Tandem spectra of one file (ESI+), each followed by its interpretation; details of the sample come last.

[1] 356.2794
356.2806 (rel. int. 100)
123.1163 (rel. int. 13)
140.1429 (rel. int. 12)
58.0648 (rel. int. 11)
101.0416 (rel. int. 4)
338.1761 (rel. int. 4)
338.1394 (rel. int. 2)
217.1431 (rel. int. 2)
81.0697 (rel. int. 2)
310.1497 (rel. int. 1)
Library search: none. Ranked ion formulas (unconfirmed): C20H38NO4+, score 0.44. Low-mass fragments fit 140.1429 C9H18N+, 123.1163 C9H15+, 81.0697 C6H9+, 58.0648 C3H8N+. Elutes at 389 s.

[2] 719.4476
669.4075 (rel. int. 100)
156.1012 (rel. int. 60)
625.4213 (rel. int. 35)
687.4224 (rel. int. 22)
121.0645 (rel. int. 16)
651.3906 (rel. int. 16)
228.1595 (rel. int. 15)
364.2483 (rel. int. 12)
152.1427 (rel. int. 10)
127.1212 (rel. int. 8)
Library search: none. No confident formula. Low-mass fragments fit 156.1012 C8H14NO2+, 152.1427 C10H18N+, 121.0645 C8H9O+. Elutes at 393 s.

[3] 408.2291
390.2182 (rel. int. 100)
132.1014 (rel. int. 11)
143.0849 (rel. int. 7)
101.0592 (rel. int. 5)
Ion formula probably C23H35ClNO3+. Elutes at 399 s.
Structure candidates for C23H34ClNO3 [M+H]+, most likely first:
- CCCCCC(O)c1ccc(N2CCC(Cl)C2CC=CCCCC(=O)O)cc1, p=0.19
- Pinnarine, CC1=CCC2CCCC3(CCCC3C(C)C=CC(O)C=C(Cl)CCOC1=O)N2, p=0.11
- not listed, p=0.70
Assigned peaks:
- 101.0592: C5H9O2+
- 132.1014: C6H14NO2+
- 143.0849: C11H11+
- 390.2182: C23H33ClNO2+ (H2O lost)

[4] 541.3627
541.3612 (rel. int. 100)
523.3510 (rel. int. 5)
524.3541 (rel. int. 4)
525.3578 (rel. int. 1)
Ion formula probably C32H49N2O5+. This ion alone may not settle the call. Elutes at 410 s.
Assigned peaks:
- 523.3510: C32H47N2O4+ (H2O lost)
- 541.3612: precursor

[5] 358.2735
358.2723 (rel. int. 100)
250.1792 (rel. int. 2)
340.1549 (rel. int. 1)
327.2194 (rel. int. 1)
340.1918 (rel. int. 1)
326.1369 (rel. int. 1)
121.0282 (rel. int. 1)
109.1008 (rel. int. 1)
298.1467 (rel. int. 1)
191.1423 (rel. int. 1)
Ion formula probably C23H36NO2+. A better scan would help confirm this. Elutes at 419 s.

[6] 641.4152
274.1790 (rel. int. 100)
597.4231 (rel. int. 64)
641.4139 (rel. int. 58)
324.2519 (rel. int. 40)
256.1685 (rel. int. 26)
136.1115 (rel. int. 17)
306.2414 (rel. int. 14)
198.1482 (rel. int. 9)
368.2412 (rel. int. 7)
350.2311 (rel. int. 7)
Ion formula probably C37H57N2O7+. Elutes at 423 s.
Assigned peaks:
- 136.1115: C9H14N+
- 198.1482: C11H20NO2+
- 256.1685: C17H22NO+
- 274.1790: C17H24NO2+
- 306.2414: C19H32NO2+
- 324.2519: C19H34NO3+
- 350.2311: C20H32NO4+
- 368.2412: C20H34NO5+
- 597.4231: C36H57N2O5+ (CO2 lost)
- 641.4139: precursor

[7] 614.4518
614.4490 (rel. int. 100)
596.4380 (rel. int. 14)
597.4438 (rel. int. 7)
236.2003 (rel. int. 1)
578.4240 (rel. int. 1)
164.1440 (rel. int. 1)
Ion formula probably C36H60N3O5+. Elutes at 429 s.
Assigned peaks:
- 236.2003: C15H26NO+
- 596.4380: C36H58N3O4+ (H2O lost)
- 614.4490: precursor

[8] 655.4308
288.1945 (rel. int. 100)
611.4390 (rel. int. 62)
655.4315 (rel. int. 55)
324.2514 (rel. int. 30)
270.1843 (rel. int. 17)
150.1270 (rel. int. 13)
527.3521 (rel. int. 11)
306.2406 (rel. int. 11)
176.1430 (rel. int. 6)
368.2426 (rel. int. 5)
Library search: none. Ranked ion formulas (unconfirmed): C38H59N2O7+, score 0.28. Losses from the precursor: CO2 to 611.4390. Low-mass fragments fit 150.1270 C10H16N+. Elutes at 443 s.

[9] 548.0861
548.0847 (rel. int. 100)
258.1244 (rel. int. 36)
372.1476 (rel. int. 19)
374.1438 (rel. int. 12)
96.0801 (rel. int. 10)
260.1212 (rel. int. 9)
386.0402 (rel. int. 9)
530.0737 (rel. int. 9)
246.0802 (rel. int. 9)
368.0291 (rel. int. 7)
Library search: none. Ranked ion formulas (unconfirmed): C19H27NNaO12S2+, score 0.45. Losses from the precursor: H2O to 530.0737. Low-mass fragments fit 96.0801 C6H10N+. Elutes at 451 s.

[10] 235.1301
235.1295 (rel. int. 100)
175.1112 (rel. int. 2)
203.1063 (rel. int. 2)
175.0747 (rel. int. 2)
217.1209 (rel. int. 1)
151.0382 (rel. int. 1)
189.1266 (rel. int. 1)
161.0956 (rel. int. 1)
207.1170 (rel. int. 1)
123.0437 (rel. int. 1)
Ion formula probably C12H20NaO3+. Elutes at 452 s.

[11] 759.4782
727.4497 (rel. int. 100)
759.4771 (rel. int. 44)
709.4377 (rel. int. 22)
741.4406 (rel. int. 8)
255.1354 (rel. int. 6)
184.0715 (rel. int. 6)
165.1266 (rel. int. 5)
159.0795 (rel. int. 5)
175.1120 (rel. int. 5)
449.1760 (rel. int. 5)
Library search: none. No confident formula. Losses from the precursor: CH4O to 727.4497. Low-mass fragments fit 165.1266 C11H17O+. Elutes at 461 s.

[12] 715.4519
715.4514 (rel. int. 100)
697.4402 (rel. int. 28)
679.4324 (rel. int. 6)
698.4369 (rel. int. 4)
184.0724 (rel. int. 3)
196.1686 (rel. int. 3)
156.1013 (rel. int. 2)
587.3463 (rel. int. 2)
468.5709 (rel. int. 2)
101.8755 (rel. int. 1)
Ion formula probably C40H63N2O9+. Elutes at 466 s.
Assigned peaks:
- 156.1013: C8H14NO2+
- 184.0724: C9H12O4+•
- 196.1686: C12H22NO+
- 697.4402: C40H61N2O8+ (H2O lost)
- 715.4514: precursor

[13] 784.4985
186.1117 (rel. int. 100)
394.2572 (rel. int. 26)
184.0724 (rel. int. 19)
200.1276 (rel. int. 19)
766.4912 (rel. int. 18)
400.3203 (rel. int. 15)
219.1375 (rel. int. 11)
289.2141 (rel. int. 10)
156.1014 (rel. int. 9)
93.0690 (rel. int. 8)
Ion formula probably C45H70NO10+. Elutes at 475 s.
Assigned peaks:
- 93.0690: C7H9+
- 156.1014: C8H14NO2+
- 184.0724: C9H12O4+•
- 186.1117: C9H16NO3+
- 200.1276: C10H18NO3+
- 219.1375: C14H19O2+
- 289.2141: C19H29O2+
- 394.2572: C22H36NO5+
- 400.3203: C26H42NO2+

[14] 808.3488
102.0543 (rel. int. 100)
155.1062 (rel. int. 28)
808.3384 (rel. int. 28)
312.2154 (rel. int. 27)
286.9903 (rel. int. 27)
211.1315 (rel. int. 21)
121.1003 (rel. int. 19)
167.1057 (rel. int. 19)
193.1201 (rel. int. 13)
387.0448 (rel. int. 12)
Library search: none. No confident formula. Low-mass fragments fit 155.1062 C9H15O2+, 121.1003 C9H13+, 102.0543 C4H8NO2+. Elutes at 488 s.

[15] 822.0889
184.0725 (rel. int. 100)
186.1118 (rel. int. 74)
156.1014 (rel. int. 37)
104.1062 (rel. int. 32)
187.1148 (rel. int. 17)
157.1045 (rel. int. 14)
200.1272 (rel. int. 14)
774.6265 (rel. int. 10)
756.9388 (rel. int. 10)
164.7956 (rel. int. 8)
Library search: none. No confident formula. Low-mass fragments fit 156.1014 C8H14NO2+, 104.1062 C5H14NO+. Elutes at 490 s.

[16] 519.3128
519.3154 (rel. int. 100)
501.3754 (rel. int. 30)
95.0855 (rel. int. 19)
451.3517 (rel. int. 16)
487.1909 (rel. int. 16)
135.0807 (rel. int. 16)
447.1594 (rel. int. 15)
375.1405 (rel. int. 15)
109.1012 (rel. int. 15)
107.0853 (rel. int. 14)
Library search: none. No confident formula. Low-mass fragments fit 109.1012 C8H13+, 107.0853 C8H11+, 95.0855 C7H11+. Elutes at 496 s.

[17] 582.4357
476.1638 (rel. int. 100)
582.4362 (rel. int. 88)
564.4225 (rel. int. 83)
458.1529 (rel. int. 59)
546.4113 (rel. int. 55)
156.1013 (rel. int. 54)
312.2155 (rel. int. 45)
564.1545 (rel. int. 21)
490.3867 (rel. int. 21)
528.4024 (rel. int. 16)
Ion formula probably C33H60NO7+. Elutes at 497 s.
Assigned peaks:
- 156.1013: C8H14NO2+
- 312.2155: C17H30NO4+
- 490.3867: C30H52NO4+ (C3H8O3 lost)
- 528.4024: C33H54NO4+ (3 H2O lost)
- 546.4113: C33H56NO5+ (2 H2O lost)
- 564.4225: C33H58NO6+ (H2O lost)
- 582.4362: precursor

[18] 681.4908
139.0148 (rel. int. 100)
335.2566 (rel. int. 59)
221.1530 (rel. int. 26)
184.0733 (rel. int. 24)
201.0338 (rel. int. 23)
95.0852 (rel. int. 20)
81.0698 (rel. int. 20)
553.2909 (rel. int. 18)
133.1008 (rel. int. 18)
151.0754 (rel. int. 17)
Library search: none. No confident formula. Low-mass fragments fit 133.1008 C10H13+, 95.0852 C7H11+, 81.0698 C6H9+. Elutes at 501 s.

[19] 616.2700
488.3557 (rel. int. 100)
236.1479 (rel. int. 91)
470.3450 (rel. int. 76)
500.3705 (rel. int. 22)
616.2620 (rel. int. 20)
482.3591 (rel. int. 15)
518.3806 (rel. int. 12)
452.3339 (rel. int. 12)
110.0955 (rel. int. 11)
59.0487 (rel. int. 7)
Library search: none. No confident formula. Low-mass fragments fit 110.0955 C7H12N+, 59.0487 C3H7O+. Elutes at 506 s.

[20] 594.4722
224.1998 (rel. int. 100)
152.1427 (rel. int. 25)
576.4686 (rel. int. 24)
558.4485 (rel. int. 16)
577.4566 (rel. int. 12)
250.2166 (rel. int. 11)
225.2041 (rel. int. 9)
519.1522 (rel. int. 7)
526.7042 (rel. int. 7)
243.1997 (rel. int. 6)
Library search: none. Ranked ion formulas (unconfirmed): C35H64NO6+, score 0.20. Losses from the precursor: 2 H2O to 558.4485. Low-mass fragments fit 152.1427 C10H18N+. Elutes at 506 s.

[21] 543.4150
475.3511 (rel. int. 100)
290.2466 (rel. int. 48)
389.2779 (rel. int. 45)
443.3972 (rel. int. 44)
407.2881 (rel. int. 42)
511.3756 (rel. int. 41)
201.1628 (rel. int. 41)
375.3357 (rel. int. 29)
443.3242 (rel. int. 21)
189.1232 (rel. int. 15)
Likely formula C33H54N2O4 ([M+H]+, ion C33H55N2O4+). Elutes at 506 s.
Assigned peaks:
- 189.1232: C8H17N2O3+
- 201.1628: C15H21+
- 290.2466: C19H32NO+
- 375.3357: C24H43N2O+
- 389.2779: C23H37N2O3+
- 407.2881: C23H39N2O4+
- 443.3242: C27H43N2O3+
- 443.3972: C29H51N2O+
- 475.3511: C28H47N2O4+ (C5H8 lost)

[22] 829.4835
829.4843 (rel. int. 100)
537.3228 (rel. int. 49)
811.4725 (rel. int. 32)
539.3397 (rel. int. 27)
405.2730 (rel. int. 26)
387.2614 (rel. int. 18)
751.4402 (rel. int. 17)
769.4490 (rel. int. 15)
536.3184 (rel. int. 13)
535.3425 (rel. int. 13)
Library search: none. No confident formula. Losses from the precursor: H2O to 811.4725. Elutes at 508 s.

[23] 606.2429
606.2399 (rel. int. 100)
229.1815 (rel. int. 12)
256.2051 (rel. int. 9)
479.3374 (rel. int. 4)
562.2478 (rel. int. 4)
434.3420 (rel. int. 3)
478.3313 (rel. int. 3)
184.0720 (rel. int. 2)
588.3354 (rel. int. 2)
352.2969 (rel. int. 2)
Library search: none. No confident formula. Elutes at 510 s.

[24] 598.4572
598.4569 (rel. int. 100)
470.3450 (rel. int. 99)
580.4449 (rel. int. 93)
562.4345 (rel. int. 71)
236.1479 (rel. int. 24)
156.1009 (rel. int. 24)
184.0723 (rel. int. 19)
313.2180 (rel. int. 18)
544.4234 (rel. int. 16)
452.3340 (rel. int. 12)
Ion formula probably C34H62NO7+. The selected precursor is its M+2 isotope peak. Elutes at 513 s.

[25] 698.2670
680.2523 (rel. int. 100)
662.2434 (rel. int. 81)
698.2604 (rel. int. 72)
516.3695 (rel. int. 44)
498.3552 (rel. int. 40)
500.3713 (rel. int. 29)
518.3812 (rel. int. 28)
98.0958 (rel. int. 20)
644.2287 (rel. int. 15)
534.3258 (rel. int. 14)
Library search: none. No confident formula. Losses from the precursor: 2 H2O to 662.2434. Low-mass fragments fit 98.0958 C6H12N+. Elutes at 518 s.

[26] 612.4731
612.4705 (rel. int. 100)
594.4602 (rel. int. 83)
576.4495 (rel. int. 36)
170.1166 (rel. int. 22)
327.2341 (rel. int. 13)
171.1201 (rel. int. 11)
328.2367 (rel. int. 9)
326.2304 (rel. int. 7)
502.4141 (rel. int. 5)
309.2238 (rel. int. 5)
Likely formula C37H61N3O4 ([M+H]+, ion C37H62N3O4+). Elutes at 525 s.
Assigned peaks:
- 170.1166: C9H16NO2+
- 326.2304: C18H32NO4+
- 328.2367: C20H30N3O+
- 502.4141: C34H52N3+
- 576.4495: C37H58N3O2+ (2 H2O lost)
- 594.4602: C37H60N3O3+ (H2O lost)
- 612.4705: precursor

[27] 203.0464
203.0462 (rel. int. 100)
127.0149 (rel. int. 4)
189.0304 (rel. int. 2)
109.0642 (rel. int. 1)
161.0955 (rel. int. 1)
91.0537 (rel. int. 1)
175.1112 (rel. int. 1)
Ion formula probably C8H12O4P+. Elutes at 526 s.
Structure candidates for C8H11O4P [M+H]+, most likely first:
- dimethyl phenyl phosphate, COP(=O)(OC)Oc1ccccc1, p=0.47
- not listed, p=0.53
Assigned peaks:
- 91.0537: C7H7+
- 109.0642: C7H9O+ (CH3O3P lost)
- 127.0149: C2H8O4P+ (C6H4 lost)
- 189.0304: C7H10O4P+ (CH2 lost)
- 203.0462: precursor

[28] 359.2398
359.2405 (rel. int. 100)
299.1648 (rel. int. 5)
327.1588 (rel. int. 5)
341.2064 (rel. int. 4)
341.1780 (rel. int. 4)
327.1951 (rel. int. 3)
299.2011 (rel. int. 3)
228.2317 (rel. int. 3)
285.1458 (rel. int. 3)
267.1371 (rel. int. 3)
Composition C17H36NaO6+; not identified further. This ion alone may not settle the call. Elutes at 533 s.

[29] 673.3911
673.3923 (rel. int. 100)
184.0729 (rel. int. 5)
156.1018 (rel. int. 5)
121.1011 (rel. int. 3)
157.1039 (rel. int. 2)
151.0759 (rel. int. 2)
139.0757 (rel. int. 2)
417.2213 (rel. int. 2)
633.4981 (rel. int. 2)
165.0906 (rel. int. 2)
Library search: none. No confident formula. Low-mass fragments fit 165.0906 C10H13O2+, 156.1018 C8H14NO2+, 121.1011 C9H13+. Elutes at 542 s.

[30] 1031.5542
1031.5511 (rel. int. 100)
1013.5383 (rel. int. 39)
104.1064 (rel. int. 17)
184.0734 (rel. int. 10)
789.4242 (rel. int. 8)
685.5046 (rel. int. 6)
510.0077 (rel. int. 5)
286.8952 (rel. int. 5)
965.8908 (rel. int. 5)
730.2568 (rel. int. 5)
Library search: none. No confident formula. Losses from the precursor: H2O to 1013.5383. Low-mass fragments fit 104.1064 C5H14NO+. Elutes at 550 s.

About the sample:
Source given for the study: environmental samples
MS platform: LTQ Orbitrap Elite
Study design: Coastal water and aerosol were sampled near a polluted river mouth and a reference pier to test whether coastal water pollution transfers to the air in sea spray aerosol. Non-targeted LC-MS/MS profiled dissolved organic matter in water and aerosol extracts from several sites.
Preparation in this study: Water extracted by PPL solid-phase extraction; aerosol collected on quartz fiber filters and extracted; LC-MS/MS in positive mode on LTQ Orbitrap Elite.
Setting: surf zone
Latitude and longitude as deposited: 32.87 N, 117.26 W
Extract: PPL solid-phase extraction
Method: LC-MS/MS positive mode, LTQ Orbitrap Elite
Material: seawater or river water
Dataset: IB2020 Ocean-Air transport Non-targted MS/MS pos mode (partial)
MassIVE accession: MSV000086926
